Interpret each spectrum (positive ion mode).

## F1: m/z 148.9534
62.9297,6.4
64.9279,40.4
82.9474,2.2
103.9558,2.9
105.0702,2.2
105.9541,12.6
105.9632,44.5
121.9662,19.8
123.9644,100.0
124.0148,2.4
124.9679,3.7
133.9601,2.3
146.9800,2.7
Reads as inorganic or metal-containing ion. Estimated probability 0.80. tR 91 s.

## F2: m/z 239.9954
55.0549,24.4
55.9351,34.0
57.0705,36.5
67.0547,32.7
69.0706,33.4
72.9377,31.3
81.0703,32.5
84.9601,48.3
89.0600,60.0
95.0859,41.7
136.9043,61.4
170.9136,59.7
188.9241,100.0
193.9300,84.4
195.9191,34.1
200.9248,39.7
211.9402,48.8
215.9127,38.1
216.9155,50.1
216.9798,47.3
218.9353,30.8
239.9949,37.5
Reads as inorganic or metal-containing ion. Estimated probability 0.80. tR 91 s.

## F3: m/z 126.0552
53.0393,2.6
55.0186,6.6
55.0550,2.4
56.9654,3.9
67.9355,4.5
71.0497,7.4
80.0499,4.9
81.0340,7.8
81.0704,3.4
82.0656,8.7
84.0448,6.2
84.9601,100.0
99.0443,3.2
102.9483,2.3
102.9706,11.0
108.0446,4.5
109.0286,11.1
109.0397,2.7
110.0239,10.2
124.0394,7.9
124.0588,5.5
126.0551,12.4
Ion formula probably C6H8NO2+. Much of the strong signal is not assigned to this ion. tR 91 s.

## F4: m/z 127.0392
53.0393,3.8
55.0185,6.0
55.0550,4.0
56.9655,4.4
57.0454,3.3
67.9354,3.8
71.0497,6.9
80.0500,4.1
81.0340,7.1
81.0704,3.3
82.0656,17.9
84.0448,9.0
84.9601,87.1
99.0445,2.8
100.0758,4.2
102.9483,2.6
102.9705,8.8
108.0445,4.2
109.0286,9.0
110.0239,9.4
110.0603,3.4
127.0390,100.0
Ion formula probably C6H7O3+. This scan alone may not settle the call. tR 91 s.

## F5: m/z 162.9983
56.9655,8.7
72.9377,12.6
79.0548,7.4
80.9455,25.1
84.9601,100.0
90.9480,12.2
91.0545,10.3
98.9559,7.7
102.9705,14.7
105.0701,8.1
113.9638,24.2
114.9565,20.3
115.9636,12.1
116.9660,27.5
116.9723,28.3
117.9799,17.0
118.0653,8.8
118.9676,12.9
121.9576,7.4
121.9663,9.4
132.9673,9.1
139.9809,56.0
Reads as inorganic or metal-containing ion. Estimated probability 0.65. tR 91 s.

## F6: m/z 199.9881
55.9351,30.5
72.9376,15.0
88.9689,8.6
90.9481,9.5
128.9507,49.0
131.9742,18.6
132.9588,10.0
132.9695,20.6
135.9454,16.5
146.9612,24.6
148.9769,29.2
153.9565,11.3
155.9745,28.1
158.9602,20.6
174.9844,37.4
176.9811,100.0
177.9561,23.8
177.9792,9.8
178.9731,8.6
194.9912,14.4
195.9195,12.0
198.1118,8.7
Reads as inorganic or metal-containing ion. Estimated probability 0.80. tR 92 s.

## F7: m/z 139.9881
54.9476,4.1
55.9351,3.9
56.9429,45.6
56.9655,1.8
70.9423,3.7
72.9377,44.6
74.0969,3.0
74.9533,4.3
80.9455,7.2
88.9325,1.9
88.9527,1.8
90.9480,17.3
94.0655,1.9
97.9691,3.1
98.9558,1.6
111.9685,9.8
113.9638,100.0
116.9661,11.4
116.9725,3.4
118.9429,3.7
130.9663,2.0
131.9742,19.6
Reads as inorganic or metal-containing ion. Estimated probability 0.80. tR 92 s.

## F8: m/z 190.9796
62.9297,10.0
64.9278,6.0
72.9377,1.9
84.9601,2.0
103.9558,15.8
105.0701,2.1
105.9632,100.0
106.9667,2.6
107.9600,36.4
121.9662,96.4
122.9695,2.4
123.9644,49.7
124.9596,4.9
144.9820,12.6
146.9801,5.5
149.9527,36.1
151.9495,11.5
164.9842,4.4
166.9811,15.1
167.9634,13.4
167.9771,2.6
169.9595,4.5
Reads as inorganic or metal-containing ion. Estimated probability 0.80. tR 92 s.

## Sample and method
MS platform: Q Exactive Plus
Run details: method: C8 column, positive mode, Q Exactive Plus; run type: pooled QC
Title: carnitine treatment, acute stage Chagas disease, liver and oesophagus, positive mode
